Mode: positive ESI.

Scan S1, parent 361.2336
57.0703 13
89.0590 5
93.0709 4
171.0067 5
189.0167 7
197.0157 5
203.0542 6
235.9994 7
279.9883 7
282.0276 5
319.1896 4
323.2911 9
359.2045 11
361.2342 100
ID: Ion formula probably C20H34NaO4+. This scan alone may not settle the call. Retention time: 8.1 min.

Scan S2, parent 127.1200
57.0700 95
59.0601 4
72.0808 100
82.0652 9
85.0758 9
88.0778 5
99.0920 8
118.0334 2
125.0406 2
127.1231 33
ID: Not annotated. Retention time: 8.2 min.

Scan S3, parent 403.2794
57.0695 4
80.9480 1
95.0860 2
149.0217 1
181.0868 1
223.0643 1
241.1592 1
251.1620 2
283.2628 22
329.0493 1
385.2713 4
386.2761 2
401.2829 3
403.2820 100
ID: Ranked ion formulas (unconfirmed): C20H39N2O6+, score 0.10. Losses from the precursor: H2O to 385.2713. Low-mass fragments fit 95.0860 C7H11+, 57.0695 C4H9+. Retention time: 8.3 min.

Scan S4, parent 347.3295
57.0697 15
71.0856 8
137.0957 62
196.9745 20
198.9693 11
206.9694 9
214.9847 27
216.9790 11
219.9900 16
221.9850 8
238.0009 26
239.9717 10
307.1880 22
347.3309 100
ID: Low-mass fragments fit 71.0856 C5H11+, 57.0697 C4H9+. Retention time: 8.4 min.

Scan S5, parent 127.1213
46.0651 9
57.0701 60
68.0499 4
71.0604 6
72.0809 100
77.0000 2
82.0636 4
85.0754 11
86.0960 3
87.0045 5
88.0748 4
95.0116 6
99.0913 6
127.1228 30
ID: Ion formula probably C7H15N2+. (p = 0.60). Retention time: 8.4 min.
Chance of each structure for C7H14N2 [M+H]+: CCN=C=NCC(C)C (in silico) (7%); N'-butyl-N-ethylmethanediimine, CCCCN=C=NCC (5%); none of these (88%)
Annotated peaks: m/z 46.0651 C2H8N+ (loss of C5H7N); m/z 57.0701 C4H9+ (loss of C3H6N2); m/z 68.0499 C4H6N+ (loss of C3H9N); m/z 71.0604 C3H7N2+ (loss of C4H8); m/z 72.0809 C4H10N+ (loss of C3H5N); m/z 85.0754 C4H9N2+ (loss of C3H6); m/z 99.0913 C5H11N2+ (loss of C2H4); m/z 127.1228 C7H15N2+ precursor

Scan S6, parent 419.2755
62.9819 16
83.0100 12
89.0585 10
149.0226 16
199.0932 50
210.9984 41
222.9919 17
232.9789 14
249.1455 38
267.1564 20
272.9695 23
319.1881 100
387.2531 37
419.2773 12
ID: Likely formula C23H40O5 ([M+Na]+, ion C23H40NaO5+). (p = 0.73). Retention time: 8.5 min.
Annotated peaks: m/z 83.0100 C2H4NaO2+; m/z 149.0226 C8H5O3+; m/z 199.0932 C8H16NaO4+; m/z 249.1455 C13H22NaO3+; m/z 267.1564 C13H24NaO4+; m/z 319.1881 C17H28NaO4+; m/z 419.2773 C23H40NaO5+ precursor

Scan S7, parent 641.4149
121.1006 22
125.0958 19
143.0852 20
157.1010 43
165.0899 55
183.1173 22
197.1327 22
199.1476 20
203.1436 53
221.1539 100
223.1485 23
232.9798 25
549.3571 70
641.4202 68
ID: Likely formula C42H56O5 ([M+H]+, ion C42H57O5+). This scan alone may not settle the call. (p = 0.72). Retention time: 8.6 min.
Chance of each structure for C42H58O6 [M+H-H2O]+: Fucoxanthin, CC(=O)OC1CC(C)(C)C(=C=CC(C)=CC=CC(C)=CC=CC=C(C)C=CC=C(C)C(=O)CC23OC2(C)CC(O)CC3(C)C)C(C)(O)C1 (18%); none of these (82%)
Annotated peaks: m/z 121.1006 C9H13+; m/z 125.0958 C8H13O+; m/z 143.0852 C11H11+; m/z 157.1010 C12H13+; m/z 183.1173 C14H15+; m/z 197.1327 C15H17+; m/z 199.1476 C15H19+; m/z 203.1436 C14H19O+; m/z 221.1539 C14H21O2+; m/z 223.1485 C17H19+; m/z 549.3571 C35H49O5+ (loss of C7H8); m/z 641.4202 C42H57O5+ precursor

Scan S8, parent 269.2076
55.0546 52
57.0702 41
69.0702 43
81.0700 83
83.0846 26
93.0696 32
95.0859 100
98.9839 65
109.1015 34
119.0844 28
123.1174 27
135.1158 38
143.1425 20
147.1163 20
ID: Low-mass fragments fit 69.0702 C5H9+, 57.0702 C4H9+, 55.0546 C4H7+. Retention time: 8.6 min.

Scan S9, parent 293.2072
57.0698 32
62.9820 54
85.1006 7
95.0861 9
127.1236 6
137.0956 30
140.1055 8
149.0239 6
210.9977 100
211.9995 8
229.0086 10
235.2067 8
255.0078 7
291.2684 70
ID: Ion formula C16H30NaO3+; adduct and structure open. This ion alone may not settle the call. Some main peaks are unassigned, so the spectrum may be mixed. Retention time: 8.7 min.

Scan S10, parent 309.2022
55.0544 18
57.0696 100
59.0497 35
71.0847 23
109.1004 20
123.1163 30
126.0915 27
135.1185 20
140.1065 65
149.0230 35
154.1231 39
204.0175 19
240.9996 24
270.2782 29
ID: Ion formula probably C18H29O4+. This spectrum alone may not be enough to confirm it. Retention time: 9.3 min.

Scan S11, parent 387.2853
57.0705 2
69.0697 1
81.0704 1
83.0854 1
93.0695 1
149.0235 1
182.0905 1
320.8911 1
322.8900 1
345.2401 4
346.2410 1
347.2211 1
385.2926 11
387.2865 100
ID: Losses from the precursor: C3H6 to 345.2401. Low-mass fragments fit 93.0695 C7H9+, 83.0854 C6H11+, 81.0704 C6H9+, 69.0697 C5H9+, 57.0705 C4H9+. Retention time: 9.5 min.

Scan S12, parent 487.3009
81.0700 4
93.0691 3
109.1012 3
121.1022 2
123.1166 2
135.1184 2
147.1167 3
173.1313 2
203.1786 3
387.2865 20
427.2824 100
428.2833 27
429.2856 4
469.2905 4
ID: Ion formula probably C27H44NaO6+. This scan alone may not settle the call. (p = 0.73). Retention time: 9.5 min.
Annotated peaks: m/z 81.0700 C6H9+; m/z 387.2865 C23H40NaO3+; m/z 427.2824 C25H40NaO4+ (loss of C2H4O2)

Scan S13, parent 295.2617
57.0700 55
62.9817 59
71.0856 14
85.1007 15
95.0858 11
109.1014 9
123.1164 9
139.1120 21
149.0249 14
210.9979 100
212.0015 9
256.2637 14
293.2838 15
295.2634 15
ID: Low-mass fragments fit 139.1120 C9H15O+, 123.1164 C9H15+, 109.1014 C8H13+, 95.0858 C7H11+, 85.1007 C6H13+, 71.0856 C5H11+, 57.0700 C4H9+. Retention time: 9.9 min.

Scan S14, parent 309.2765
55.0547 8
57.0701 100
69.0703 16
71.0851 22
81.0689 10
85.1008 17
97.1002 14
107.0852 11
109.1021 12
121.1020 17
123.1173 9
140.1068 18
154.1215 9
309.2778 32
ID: Likely formula C20H36O2 ([M+H]+, ion C20H37O2+). (p = 0.78). Retention time: 10.1 min.
Annotated peaks: m/z 55.0547 C4H7+; m/z 57.0701 C4H9+; m/z 69.0703 C5H9+; m/z 71.0851 C5H11+; m/z 81.0689 C6H9+; m/z 85.1008 C6H13+; m/z 97.1002 C7H13+; m/z 107.0852 C8H11+; m/z 109.1021 C8H13+; m/z 121.1020 C9H13+; m/z 123.1173 C9H15+; m/z 309.2778 C20H37O2+ precursor

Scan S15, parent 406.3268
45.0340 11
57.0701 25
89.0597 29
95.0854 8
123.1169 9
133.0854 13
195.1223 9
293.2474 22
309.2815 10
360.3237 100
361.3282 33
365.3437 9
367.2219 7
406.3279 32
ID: Ion formula C25H44NO3+; adduct and structure open. This scan alone may not settle the call. Retention time: 10.2 min.

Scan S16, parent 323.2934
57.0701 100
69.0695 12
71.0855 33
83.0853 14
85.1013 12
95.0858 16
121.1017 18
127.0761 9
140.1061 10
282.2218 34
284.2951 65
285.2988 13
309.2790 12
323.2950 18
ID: Ion formula probably C21H39O2+. May be an in-source fragment. (p = 0.70). Retention time: 10.3 min.
Annotated peaks: m/z 57.0701 C4H9+; m/z 69.0695 C5H9+; m/z 71.0855 C5H11+; m/z 83.0853 C6H11+; m/z 85.1013 C6H13+; m/z 95.0858 C7H11+; m/z 121.1017 C9H13+; m/z 127.0761 C7H11O2+; m/z 309.2790 C20H37O2+ (loss of CH2); m/z 323.2950 C21H39O2+ precursor

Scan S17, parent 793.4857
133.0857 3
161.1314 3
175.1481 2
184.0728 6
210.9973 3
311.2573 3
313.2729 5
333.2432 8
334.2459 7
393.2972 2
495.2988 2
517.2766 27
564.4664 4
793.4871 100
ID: No confident match or formula. Retention time: 10.7 min.

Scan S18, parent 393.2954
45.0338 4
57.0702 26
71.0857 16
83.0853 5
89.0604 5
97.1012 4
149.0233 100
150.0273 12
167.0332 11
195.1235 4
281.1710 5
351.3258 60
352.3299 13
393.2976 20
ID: Ion formula probably C22H42NaO4+. Retention time: 10.7 min.

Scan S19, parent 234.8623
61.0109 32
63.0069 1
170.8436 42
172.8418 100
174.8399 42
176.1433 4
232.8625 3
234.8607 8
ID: Reads as inorganic or metal-containing ion. (p = 0.80). Retention time: 10.9 min.

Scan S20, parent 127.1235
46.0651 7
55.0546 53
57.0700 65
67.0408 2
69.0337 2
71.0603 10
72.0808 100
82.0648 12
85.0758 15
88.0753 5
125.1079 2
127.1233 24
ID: Likely formula C7H14N2 ([M+H]+, ion C7H15N2+). (p = 0.90). Retention time: 11.0 min.
Annotated peaks: m/z 46.0651 C2H8N+ (loss of C5H7N); m/z 55.0546 C4H7+ (loss of C3H8N2); m/z 57.0700 C4H9+ (loss of C3H6N2); m/z 71.0603 C3H7N2+ (loss of C4H8); m/z 72.0808 C4H10N+ (loss of C3H5N); m/z 82.0648 C5H8N+ (loss of C2H7N); m/z 85.0758 C4H9N2+ (loss of C3H6); m/z 127.1233 C7H15N2+ precursor

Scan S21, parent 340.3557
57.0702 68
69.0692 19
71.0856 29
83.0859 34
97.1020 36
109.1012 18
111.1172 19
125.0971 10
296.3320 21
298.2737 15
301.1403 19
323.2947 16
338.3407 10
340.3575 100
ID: Ranked ion formulas (unconfirmed): C22H46NO+, score 0.74. The first would be C22H45NO as [M+H]+. If C22H46NO+: fragment formulas: 296.3320 C20H42N+, 125.0971 C8H13O+, 111.1172 C8H15+, 109.1012 C8H13+, 97.1020 C7H13+, 83.0859 C6H11+, 71.0856 C5H11+, 69.0692 C5H9+, 57.0702 C4H9+. Retention time: 11.0 min.

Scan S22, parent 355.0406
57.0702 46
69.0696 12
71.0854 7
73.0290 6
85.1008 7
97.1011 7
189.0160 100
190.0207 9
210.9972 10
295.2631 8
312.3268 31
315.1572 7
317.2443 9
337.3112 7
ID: Ion formula probably C16H12NaO8+. (p = 0.77). Retention time: 11.2 min.
Annotated peaks: m/z 73.0290 C3H5O2+; m/z 189.0160 C8H6NaO4+

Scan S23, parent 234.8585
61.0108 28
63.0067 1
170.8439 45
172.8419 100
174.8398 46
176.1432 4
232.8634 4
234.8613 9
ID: Reads as inorganic or metal-containing ion. (p = 0.80). Retention time: 11.2 min.

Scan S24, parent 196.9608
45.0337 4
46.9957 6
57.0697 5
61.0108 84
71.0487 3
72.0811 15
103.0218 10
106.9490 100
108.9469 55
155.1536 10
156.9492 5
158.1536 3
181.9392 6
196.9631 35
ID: No confident match or formula. Retention time: 11.2 min.

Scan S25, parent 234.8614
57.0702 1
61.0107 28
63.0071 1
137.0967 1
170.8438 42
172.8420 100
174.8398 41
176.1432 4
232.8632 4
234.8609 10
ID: Reads as inorganic or metal-containing ion. (p = 0.80). Retention time: 11.4 min.

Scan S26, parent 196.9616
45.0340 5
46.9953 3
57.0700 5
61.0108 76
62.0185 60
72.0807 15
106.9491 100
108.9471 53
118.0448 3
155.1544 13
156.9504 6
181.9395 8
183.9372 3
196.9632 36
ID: Ion formula probably C5H10BrOS+. (p = 0.61). Retention time: 11.7 min.
Chance of each structure for C5H10BrOS [M]+: C[S+](C)CC(=O)CBr (in silico) (5%); CC(Br)C(=O)[S+](C)C (in silico) (4%); CC(=O)C(Br)[S+](C)C (in silico) (3%); none of these (88%)
Annotated peaks: m/z 45.0340 C2H5O+; m/z 57.0700 C4H9+; m/z 61.0108 C2H5S+; m/z 106.9491 C2H4Br+ (loss of C3H6OS); m/z 196.9632 C5H10BrOS+ precursor

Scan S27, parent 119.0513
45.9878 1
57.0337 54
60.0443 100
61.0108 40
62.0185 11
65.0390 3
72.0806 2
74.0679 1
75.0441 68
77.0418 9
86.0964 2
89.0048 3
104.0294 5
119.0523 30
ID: Ion formula probably C5H11OS+. Some main peaks are unassigned, so the spectrum may be mixed. Retention time: 11.8 min.

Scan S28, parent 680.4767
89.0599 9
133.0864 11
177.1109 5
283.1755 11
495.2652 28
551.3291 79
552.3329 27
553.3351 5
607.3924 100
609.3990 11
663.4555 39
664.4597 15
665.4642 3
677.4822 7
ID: Ion formula probably C42H67NO4P+. (p = 0.65). Retention time: 11.9 min.
Chance of each structure for C42H63O4P [M+NH4]+: Tris(2,4-di-tert-butylphenyl)phosphate, CC(C)(C)c1ccc(OP(=O)(Oc2ccc(C(C)(C)C)cc2C(C)(C)C)Oc2ccc(C(C)(C)C)cc2C(C)(C)C)c(C(C)(C)C)c1 (30%); none of these (70%)
Annotated peaks: m/z 495.2652 C30H40O4P+; m/z 551.3291 C34H48O4P+; m/z 607.3924 C38H56O4P+ (loss of C4H11N); m/z 663.4555 C42H64O4P+ (loss of NH3)

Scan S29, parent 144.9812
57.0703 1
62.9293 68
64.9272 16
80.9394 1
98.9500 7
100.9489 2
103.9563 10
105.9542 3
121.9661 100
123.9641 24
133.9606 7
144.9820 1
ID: Reads as inorganic or metal-containing ion. (p = 0.80). Retention time: 12.0 min.

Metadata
Sample origin: Taonia atomaria
MS platform: LCMS-qTOF
Preparation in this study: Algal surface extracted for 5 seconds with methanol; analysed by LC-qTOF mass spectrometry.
Extract: methanol, 5 s surface rinse
Material: algal surface extract
Study: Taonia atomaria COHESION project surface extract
